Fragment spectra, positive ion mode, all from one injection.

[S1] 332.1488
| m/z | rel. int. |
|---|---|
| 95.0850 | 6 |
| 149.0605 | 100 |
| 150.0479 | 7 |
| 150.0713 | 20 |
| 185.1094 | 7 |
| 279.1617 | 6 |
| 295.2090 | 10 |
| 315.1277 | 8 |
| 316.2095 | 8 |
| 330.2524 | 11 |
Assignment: Best ion formula, uncertain: C18H22NO5+. Eluted at 3.7 min.
Peaks:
  m/z 95.0850 C7H11+
  m/z 149.0605 C9H9O2+ (loss of C9H13NO3)

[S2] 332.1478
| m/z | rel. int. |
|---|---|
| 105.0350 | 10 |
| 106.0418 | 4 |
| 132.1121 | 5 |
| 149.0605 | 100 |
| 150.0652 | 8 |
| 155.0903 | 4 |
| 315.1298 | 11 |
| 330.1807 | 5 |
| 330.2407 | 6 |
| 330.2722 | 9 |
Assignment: Best ion formula, uncertain: C18H22NO5+. Eluted at 3.7 min.
Peaks:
  m/z 105.0350 C7H5O+
  m/z 149.0605 C9H9O2+ (loss of C9H13NO3)

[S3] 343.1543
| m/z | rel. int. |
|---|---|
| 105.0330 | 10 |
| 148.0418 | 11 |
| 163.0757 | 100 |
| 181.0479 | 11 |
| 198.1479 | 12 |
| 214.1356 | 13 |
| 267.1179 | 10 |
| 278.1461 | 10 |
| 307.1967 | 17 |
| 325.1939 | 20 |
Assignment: Best ion formula, uncertain: C20H23O5+. Eluted at 3.7 min.
Peaks:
  m/z 105.0330 C7H5O+
  m/z 163.0757 C10H11O2+ (loss of C10H12O3)
  m/z 181.0479 C9H9O4+ (loss of C11H14O)
Candidates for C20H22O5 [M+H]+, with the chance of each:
  Di(propylene glycol) dibenzoate, CC(COCC(C)OC(=O)c1ccccc1)OC(=O)c1ccccc1: 0.43
  CCc1cc(C(=O)Cc2ccc3c(c2)OCCCO3)c(O)cc1OC: 0.04
  none of these: 0.53

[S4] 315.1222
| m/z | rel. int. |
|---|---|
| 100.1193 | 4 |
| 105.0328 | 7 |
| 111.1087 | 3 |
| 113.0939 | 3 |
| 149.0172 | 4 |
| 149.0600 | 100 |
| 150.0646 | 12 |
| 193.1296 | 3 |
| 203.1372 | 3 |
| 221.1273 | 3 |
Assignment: Likely Diethylene glycol dibenzoate, O=C(OCCOCCOC(=O)c1ccccc1)c1ccccc1 (C18H18O5, [M+H]+). This scan alone may not settle the call. Eluted at 3.7 min.
Peaks:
  m/z 105.0328 C7H5O+ benzoyl
  m/z 149.0600 C9H9O2+ (piece *CCOC(=O)c1ccccc1)
Candidates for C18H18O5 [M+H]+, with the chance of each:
  Diethylene glycol dibenzoate, O=C(OCCOCCOC(=O)c1ccccc1)c1ccccc1: 0.85
  none of these: 0.15

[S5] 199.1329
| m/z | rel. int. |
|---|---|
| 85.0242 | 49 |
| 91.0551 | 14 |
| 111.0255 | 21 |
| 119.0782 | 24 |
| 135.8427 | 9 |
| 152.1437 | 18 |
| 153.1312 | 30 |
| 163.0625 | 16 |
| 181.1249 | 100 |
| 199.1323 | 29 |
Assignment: Ion formula C11H19O3+; adduct and structure open. This scan alone may not settle the call. Eluted at 3.7 min.

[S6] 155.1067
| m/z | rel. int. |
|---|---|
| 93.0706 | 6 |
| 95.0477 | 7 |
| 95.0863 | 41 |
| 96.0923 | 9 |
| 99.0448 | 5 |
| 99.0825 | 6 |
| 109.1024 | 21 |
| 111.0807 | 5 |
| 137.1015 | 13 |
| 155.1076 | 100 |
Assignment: Likely formula C9H14O2 ([M+H]+, ion C9H15O2+). Eluted at 3.7 min.
Peaks:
  m/z 93.0706 C7H9+ (loss of C2H6O2)
  m/z 95.0477 C6H7O+ (loss of C3H8O)
  m/z 95.0863 C7H11+ (loss of C2H4O2)
  m/z 99.0448 C5H7O2+ (loss of C4H8)
  m/z 109.1024 C8H13+ (loss of CH2O2)
  m/z 111.0807 C7H11O+ (loss of C2H4O)
  m/z 155.1076 C9H15O2+ precursor

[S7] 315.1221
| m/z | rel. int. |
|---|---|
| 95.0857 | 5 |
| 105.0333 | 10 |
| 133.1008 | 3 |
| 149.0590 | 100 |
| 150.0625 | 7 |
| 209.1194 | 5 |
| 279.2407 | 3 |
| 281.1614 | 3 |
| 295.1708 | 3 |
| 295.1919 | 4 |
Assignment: Likely Diethylene glycol dibenzoate, O=C(OCCOCCOC(=O)c1ccccc1)c1ccccc1 (C18H18O5, [M+H]+). Eluted at 3.8 min.
Peaks:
  m/z 95.0857 C7H11+
  m/z 105.0333 C7H5O+ benzoyl
  m/z 149.0590 C9H9O2+ (piece *CCOC(=O)c1ccccc1)
Candidates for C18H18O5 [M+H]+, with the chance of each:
  Diethylene glycol dibenzoate, O=C(OCCOCCOC(=O)c1ccccc1)c1ccccc1: 0.79
  none of these: 0.21

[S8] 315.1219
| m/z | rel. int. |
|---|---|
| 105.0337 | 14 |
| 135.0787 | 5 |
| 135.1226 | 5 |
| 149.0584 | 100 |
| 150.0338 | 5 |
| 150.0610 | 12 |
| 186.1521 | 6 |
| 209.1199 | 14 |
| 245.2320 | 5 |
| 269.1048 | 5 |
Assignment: Tentatively Diethylene glycol dibenzoate, O=C(OCCOCCOC(=O)c1ccccc1)c1ccccc1 or a related isomer (C18H18O5, [M+H]+). Eluted at 3.8 min.
Peaks:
  m/z 105.0337 C7H5O+
  m/z 149.0584 C9H9O2+ (loss of C9H10O3)
Candidates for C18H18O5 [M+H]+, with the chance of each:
  Diethylene glycol dibenzoate, O=C(OCCOCCOC(=O)c1ccccc1)c1ccccc1: 0.48
  none of these: 0.52

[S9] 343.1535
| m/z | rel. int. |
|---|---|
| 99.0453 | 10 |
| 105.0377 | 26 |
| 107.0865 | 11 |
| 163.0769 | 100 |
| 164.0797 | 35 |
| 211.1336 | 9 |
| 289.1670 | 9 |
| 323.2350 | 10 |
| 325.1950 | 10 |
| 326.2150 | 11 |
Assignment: Likely Di(propylene glycol) dibenzoate, CC(COCC(C)OC(=O)c1ccccc1)OC(=O)c1ccccc1 or a close isomer (C20H22O5, [M+H]+). Eluted at 3.8 min.
Peaks:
  m/z 99.0453 C5H7O2+
  m/z 107.0865 C8H11+
  m/z 163.0769 C10H11O2+ (loss of C10H12O3)
  m/z 211.1336 C12H19O3+ (loss of C8H4O2)
Candidates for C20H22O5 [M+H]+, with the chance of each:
  Di(propylene glycol) dibenzoate, CC(COCC(C)OC(=O)c1ccccc1)OC(=O)c1ccccc1: 0.43
  3-(3-benzoyloxypropoxy)propyl benzoate, O=C(OCCCOCCCOC(=O)c1ccccc1)c1ccccc1: 0.07
  2-(2-benzoyloxypropoxy)propyl benzoate, CC(COC(=O)c1ccccc1)OCC(C)OC(=O)c1ccccc1: 0.07
  none of these: 0.43

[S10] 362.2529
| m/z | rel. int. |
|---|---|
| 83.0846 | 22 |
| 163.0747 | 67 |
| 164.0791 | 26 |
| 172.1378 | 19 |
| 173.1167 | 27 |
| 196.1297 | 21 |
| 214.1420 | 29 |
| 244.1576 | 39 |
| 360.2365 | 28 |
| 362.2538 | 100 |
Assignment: By mass alone: 83.0846 C6H11+. Eluted at 3.8 min.

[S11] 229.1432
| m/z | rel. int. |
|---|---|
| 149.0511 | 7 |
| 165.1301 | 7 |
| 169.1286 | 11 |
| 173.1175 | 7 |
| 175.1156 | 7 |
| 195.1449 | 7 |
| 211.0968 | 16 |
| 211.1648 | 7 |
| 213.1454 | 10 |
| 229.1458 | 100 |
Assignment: Best ion formula, uncertain: C12H21O4+. This scan alone may not settle the call. Eluted at 3.8 min.

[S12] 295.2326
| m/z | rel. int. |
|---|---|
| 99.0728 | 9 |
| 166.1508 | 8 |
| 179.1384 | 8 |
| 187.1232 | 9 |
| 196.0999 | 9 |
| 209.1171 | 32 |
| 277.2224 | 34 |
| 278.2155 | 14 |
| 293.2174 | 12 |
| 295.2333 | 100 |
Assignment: Precursor loses H2O to 277.2224. Eluted at 3.9 min.

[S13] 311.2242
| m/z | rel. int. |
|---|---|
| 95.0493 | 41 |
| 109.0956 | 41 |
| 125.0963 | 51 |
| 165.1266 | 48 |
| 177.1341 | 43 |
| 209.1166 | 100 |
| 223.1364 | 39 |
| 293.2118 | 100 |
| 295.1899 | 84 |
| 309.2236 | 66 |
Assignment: Best ion formula, uncertain: C18H31O4+. This scan alone may not settle the call. Eluted at 3.9 min.

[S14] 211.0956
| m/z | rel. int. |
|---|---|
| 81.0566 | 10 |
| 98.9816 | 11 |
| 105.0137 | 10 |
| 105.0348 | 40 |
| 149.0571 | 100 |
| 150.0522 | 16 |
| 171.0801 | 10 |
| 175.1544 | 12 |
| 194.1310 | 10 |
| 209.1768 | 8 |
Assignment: Ion formula C11H15O4+; adduct and structure open. This scan alone may not settle the call. Some main peaks are unassigned, so the spectrum may be mixed. Eluted at 3.9 min.

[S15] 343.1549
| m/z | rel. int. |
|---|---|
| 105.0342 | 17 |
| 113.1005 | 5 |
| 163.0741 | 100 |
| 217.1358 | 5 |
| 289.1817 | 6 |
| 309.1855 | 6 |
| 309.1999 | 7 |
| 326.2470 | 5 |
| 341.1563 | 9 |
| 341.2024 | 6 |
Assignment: Likely Di(propylene glycol) dibenzoate, CC(COCC(C)OC(=O)c1ccccc1)OC(=O)c1ccccc1 or a close isomer (C20H22O5, [M+H]+). Eluted at 3.9 min.
Peaks:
  m/z 105.0342 C7H5O+
  m/z 163.0741 C10H11O2+ (loss of C10H12O3)
Candidates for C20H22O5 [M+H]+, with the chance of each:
  Di(propylene glycol) dibenzoate, CC(COCC(C)OC(=O)c1ccccc1)OC(=O)c1ccccc1: 0.43
  2-(2-benzoyloxypropoxy)propyl benzoate, CC(COC(=O)c1ccccc1)OCC(C)OC(=O)c1ccccc1: 0.05
  3-(3-benzoyloxypropoxy)propyl benzoate, O=C(OCCCOCCCOC(=O)c1ccccc1)c1ccccc1: 0.04
  none of these: 0.48

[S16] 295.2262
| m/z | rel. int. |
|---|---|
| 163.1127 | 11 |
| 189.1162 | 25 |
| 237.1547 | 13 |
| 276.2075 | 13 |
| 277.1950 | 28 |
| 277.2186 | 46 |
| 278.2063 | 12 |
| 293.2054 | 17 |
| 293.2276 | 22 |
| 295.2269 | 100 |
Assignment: Best ion formula, uncertain: C18H31O3+. Eluted at 3.9 min.

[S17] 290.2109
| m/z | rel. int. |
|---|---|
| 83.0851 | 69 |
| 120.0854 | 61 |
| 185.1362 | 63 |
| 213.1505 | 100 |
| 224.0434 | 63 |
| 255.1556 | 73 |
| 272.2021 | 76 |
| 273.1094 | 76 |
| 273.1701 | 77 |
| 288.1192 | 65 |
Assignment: Best ion formula, uncertain: C18H28NO2+. Some main peaks are unassigned, so the spectrum may be mixed. Eluted at 3.9 min.

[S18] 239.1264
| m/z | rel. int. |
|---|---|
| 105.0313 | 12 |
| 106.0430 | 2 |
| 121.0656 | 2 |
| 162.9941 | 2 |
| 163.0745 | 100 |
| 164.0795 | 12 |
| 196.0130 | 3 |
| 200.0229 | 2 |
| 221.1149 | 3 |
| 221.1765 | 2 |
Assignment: Likely formula C13H18O4 ([M+H]+, ion C13H19O4+). Likely class: Benzene and substituted derivatives. This scan alone may not settle the call. Eluted at 3.9 min.
Peaks:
  m/z 163.0745 C10H11O2+ (loss of C3H8O2)
Candidates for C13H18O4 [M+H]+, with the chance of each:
  1-(2-hydroxypropoxy)propan-2-yl benzoate, CC(O)COCC(C)OC(=O)c1ccccc1: 0.17
  1-(1-hydroxypropan-2-yloxy)propan-2-yl benzoate, CC(CO)OCC(C)OC(=O)c1ccccc1: 0.08
  2-(2-hydroxypropoxy)propyl benzoate, CC(O)COC(C)COC(=O)c1ccccc1: 0.08
  3-(3-hydroxypropoxy)propyl benzoate, O=C(OCCCOCCCO)c1ccccc1: 0.05
  2-(1-hydroxypropan-2-yloxy)propyl benzoate, CC(CO)OC(C)COC(=O)c1ccccc1: 0.04
  none of these: 0.58

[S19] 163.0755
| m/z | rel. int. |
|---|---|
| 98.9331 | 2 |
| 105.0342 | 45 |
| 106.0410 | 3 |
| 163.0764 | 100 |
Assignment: Likely formula C10H10O2 ([M+H]+, ion C10H11O2+). Eluted at 4.0 min.
Peaks:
  m/z 105.0342 C7H5O+ (loss of C3H6O)
  m/z 163.0764 C10H11O2+ precursor
Candidates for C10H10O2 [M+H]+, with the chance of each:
  1-(7-methoxycyclohepta-1,3,4,6-tetraen-1-yl)ethanone, COC1=CC=C=CC=C1C(C)=O: 0.30
  Allyl benzoate, C=CCOC(=O)c1ccccc1: 0.12
  Benzoylacetone, CC(=O)CC(=O)c1ccccc1: 0.10
  none of these: 0.48

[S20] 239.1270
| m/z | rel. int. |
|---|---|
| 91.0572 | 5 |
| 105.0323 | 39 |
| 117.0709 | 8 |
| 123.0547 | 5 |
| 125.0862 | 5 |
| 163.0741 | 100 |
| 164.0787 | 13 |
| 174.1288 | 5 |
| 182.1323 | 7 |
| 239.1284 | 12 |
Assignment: Likely formula C13H18O4 ([M+H]+, ion C13H19O4+). Likely class: Benzene and substituted derivatives. This scan alone may not settle the call. Eluted at 4.0 min.
Peaks:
  m/z 105.0323 C7H5O+ (loss of C6H14O3)
  m/z 117.0709 C9H9+ (loss of C4H10O4)
  m/z 163.0741 C10H11O2+ (loss of C3H8O2)
  m/z 239.1284 C13H19O4+ precursor
Candidates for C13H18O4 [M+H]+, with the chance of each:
  1-(2-hydroxypropoxy)propan-2-yl benzoate, CC(O)COCC(C)OC(=O)c1ccccc1: 0.17
  1-(1-hydroxypropan-2-yloxy)propan-2-yl benzoate, CC(CO)OCC(C)OC(=O)c1ccccc1: 0.08
  2-(2-hydroxypropoxy)propyl benzoate, CC(O)COC(C)COC(=O)c1ccccc1: 0.08
  3-(3-hydroxypropoxy)propyl benzoate, O=C(OCCCOCCCO)c1ccccc1: 0.05
  2-(1-hydroxypropan-2-yloxy)propyl benzoate, CC(CO)OC(C)COC(=O)c1ccccc1: 0.04
  none of these: 0.58

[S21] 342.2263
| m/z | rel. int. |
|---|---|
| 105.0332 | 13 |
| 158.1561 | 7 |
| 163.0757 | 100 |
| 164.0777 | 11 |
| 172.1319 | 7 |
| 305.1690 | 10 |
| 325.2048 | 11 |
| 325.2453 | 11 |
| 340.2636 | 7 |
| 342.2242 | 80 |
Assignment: Tentative formulas, best first: C18H32NO5+, score 0.35. Eluted at 4.0 min.

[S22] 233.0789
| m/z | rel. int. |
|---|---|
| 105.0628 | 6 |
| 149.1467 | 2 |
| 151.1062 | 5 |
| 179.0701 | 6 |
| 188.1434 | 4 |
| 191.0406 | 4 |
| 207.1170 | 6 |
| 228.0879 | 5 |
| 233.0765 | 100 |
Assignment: Best ion formula, uncertain: C11H14NaO4+. Another ion of the same compound would help confirm this. Eluted at 4.0 min.

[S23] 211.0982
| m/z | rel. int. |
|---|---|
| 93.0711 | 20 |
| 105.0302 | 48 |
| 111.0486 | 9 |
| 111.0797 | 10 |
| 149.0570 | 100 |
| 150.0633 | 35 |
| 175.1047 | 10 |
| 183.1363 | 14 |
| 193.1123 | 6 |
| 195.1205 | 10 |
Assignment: Ion formula C11H15O4+; adduct and structure open. This scan alone may not settle the call. Some main peaks are unassigned, so the spectrum may be mixed. Eluted at 4.0 min.

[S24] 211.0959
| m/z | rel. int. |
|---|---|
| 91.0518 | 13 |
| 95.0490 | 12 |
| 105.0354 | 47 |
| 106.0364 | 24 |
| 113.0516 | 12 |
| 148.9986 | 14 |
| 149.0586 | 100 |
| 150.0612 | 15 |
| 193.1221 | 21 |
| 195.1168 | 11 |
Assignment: Likely 2-(2-Hydroxyethoxy)ethyl benzoate, O=C(OCCOCCO)c1ccccc1 (C11H14O4, [M+H]+). Likely class: Benzene and substituted derivatives. This scan alone may not settle the call. Eluted at 4.0 min.
Peaks:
  m/z 95.0490 C6H7O+ (loss of C5H8O3)
  m/z 105.0354 C7H5O+ benzoyl
  m/z 149.0586 C9H9O2+ (piece *CCOC(=O)c1ccccc1)
Candidates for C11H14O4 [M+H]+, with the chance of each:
  2-(2-Hydroxyethoxy)ethyl benzoate, O=C(OCCOCCO)c1ccccc1: 0.77
  none of these: 0.23

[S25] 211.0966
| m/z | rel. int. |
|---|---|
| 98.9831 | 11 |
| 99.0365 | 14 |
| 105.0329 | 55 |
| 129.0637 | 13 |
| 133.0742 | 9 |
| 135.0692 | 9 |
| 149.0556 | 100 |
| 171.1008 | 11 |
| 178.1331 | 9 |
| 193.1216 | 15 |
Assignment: Ion formula C11H15O4+; adduct and structure open. This scan alone may not settle the call. Some main peaks are unassigned, so the spectrum may be mixed. Eluted at 4.0 min.

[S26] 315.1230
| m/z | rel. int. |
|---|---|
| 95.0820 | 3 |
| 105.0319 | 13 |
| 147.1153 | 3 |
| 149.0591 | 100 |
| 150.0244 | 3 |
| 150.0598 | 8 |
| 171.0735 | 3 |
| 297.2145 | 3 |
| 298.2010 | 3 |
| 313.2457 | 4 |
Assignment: Likely Diethylene glycol dibenzoate, O=C(OCCOCCOC(=O)c1ccccc1)c1ccccc1 (C18H18O5, [M+H]+). This scan alone may not settle the call. Eluted at 4.1 min.
Peaks:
  m/z 105.0319 C7H5O+ benzoyl
  m/z 149.0591 C9H9O2+ (piece *CCOC(=O)c1ccccc1)
Candidates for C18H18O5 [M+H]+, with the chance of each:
  Diethylene glycol dibenzoate, O=C(OCCOCCOC(=O)c1ccccc1)c1ccccc1: 0.87
  none of these: 0.13

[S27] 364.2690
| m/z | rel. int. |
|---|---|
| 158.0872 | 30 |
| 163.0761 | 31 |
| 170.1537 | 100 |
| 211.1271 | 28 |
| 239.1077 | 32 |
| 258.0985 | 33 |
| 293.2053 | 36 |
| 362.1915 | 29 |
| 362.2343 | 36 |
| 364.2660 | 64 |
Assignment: Best ion formula, uncertain: C18H38NO6+. Another ion of the same compound would help confirm this. Some main peaks are unassigned, so the spectrum may be mixed. Eluted at 4.1 min.

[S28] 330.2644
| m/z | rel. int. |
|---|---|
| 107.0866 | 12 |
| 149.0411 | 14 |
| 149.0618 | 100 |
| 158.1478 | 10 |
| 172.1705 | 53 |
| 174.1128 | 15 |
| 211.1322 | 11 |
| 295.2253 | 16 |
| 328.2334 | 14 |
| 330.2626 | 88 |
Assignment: Ion formula C18H36NO4+; adduct and structure open. This scan alone may not settle the call. Eluted at 4.1 min.

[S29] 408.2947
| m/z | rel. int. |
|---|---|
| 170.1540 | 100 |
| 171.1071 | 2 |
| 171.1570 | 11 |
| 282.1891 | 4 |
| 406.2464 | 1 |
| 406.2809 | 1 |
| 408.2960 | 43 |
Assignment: Tentative formulas, best first: C20H42NO7+, score 0.56. Eluted at 4.1 min.

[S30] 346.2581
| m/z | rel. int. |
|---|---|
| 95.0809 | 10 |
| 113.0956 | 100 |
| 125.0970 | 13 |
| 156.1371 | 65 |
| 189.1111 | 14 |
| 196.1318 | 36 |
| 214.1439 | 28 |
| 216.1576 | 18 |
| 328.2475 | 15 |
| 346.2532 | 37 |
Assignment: Likely formula C18H35NO5 ([M+H]+, ion C18H36NO5+). This scan alone may not settle the call. Eluted at 4.1 min.
Peaks:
  m/z 113.0956 C7H13O+
  m/z 125.0970 C8H13O+
  m/z 156.1371 C9H18NO+ (loss of C9H18O4)
  m/z 189.1111 C9H17O4+ (loss of C9H19NO)
  m/z 214.1439 C11H20NO3+ (loss of C7H16O2)
  m/z 216.1576 C11H22NO3+ (loss of C7H14O2)
  m/z 328.2475 C18H34NO4+ (loss of H2O)

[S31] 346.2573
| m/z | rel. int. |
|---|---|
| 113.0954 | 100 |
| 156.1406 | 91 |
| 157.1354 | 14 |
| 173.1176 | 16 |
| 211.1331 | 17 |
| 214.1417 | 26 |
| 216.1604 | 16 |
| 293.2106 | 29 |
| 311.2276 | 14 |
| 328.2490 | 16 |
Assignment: Best ion formula, uncertain: C18H36NO5+. This scan alone may not settle the call. Eluted at 4.1 min.
Peaks:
  m/z 113.0954 C7H13O+
  m/z 173.1176 C9H17O3+ (loss of C9H19NO2)
  m/z 214.1417 C11H20NO3+ (loss of C7H16O2)
  m/z 216.1604 C11H22NO3+ (loss of C7H14O2)
  m/z 293.2106 C18H29O3+ (loss of 2 H2O + NH3)
  m/z 328.2490 C18H34NO4+ (loss of H2O)

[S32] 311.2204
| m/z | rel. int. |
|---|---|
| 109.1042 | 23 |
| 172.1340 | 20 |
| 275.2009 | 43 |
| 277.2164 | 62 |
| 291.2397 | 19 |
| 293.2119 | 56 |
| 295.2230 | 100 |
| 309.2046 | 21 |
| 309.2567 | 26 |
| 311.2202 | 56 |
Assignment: Best ion formula, uncertain: C18H31O4+. Some main peaks are unassigned, so the spectrum may be mixed. Eluted at 4.1 min.

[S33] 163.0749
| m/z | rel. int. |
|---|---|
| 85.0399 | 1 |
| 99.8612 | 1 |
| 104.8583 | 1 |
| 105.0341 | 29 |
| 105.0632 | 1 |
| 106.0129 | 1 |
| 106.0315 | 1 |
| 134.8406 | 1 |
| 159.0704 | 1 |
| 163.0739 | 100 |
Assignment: Likely formula C10H10O2 ([M+H]+, ion C10H11O2+). Eluted at 4.1 min.
Peaks:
  m/z 105.0341 C7H5O+ (loss of C3H6O)
  m/z 163.0739 C10H11O2+ precursor
Candidates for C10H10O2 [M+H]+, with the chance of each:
  1-(7-methoxycyclohepta-1,3,4,6-tetraen-1-yl)ethanone, COC1=CC=C=CC=C1C(C)=O: 0.20
  Allyl benzoate, C=CCOC(=O)c1ccccc1: 0.11
  Benzoylacetone, CC(=O)CC(=O)c1ccccc1: 0.09
  none of these: 0.60

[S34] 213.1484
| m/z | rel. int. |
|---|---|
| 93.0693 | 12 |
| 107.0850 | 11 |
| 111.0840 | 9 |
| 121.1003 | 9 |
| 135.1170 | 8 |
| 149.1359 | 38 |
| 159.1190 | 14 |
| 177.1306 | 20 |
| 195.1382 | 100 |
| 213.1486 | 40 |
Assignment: Likely formula C12H20O3 ([M+H]+, ion C12H21O3+). Eluted at 4.2 min.
Peaks:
  m/z 93.0693 C7H9+ (loss of C5H12O3)
  m/z 107.0850 C8H11+ (loss of C4H10O3)
  m/z 121.1003 C9H13+ (loss of C3H8O3)
  m/z 135.1170 C10H15+ (loss of C2H6O3)
  m/z 195.1382 C12H19O2+ (loss of H2O)
  m/z 213.1486 C12H21O3+ precursor
Candidates, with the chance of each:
  Dodecanedioic acid, O=C(O)CCCCCCCCCCC(=O)O as [M+H-H2O]+: 0.17
  oxacyclotridecane-2,9-dione, O=C1CCCCCCC(=O)OCCCC1 as [M+H]+: 0.05
  none of these: 0.78

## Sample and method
Source: Homo sapiens
Acquired on: maXis
Clinical group: deceased
Material: skin swab
Treatment: decomposition of donor body outdoors
Method: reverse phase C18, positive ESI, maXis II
Extract: 80% methanol
Study: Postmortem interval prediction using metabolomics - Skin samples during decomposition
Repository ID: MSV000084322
